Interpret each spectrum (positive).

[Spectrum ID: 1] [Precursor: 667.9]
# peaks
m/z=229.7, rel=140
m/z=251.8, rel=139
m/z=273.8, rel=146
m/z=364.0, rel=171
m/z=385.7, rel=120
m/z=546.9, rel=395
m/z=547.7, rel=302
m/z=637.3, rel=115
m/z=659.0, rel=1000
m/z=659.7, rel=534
Likely inorganic or metal-containing ion. (p = 0.65). Eluted at 3014 s.

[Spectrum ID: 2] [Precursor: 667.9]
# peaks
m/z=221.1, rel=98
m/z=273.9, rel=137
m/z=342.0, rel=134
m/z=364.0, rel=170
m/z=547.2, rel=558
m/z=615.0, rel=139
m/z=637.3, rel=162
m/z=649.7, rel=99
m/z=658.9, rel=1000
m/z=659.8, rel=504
Likely inorganic or metal-containing ion. (p = 0.65). Eluted at 2998 s.

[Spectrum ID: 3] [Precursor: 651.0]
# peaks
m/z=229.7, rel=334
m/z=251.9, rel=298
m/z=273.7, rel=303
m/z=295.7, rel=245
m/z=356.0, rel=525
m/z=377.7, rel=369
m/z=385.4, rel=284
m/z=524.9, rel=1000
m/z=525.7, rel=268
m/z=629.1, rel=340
Likely inorganic or metal-containing ion. (p = 0.65). Eluted at 2815 s.

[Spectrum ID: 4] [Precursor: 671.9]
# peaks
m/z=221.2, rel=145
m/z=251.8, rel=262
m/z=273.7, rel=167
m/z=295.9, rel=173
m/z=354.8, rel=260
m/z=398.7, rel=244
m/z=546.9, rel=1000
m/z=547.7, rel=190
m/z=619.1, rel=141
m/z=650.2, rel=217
Likely inorganic or metal-containing ion. (p = 0.65). Eluted at 3000 s.

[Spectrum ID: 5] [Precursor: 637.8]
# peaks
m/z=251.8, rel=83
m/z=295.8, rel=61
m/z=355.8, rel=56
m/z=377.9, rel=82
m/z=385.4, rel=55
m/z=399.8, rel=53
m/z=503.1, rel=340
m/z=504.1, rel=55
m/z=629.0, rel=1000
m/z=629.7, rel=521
Likely inorganic or metal-containing ion. (p = 0.65). Eluted at 2704 s.

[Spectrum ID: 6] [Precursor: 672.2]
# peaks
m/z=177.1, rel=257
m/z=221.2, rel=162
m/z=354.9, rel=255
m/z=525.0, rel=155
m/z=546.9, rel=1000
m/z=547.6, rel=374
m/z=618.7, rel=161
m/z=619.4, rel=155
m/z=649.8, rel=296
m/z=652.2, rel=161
Ion formula probably C29H38NO17+. Eluted at 3012 s.

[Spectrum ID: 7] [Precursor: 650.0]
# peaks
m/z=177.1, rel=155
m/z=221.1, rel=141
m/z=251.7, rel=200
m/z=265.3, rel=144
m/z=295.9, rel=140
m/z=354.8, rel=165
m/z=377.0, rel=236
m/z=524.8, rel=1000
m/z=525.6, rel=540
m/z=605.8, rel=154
Likely inorganic or metal-containing ion. (p = 0.65). Eluted at 2856 s.

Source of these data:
Species: Halalkaliarchaeum desulfuricum
MS platform: LTQ XL
Study design: Intact polar lipids of halo(alkali)philic archaea from hypersaline lakes were profiled, one run per strain. The design is a survey of lipid composition across species, with no experimental treatment.
Run details: material: archaeal biomass lipid extract; setting: hypersaline lake isolate
Data set: Lipidome of archaea From Hypersaline Lakes2
MassIVE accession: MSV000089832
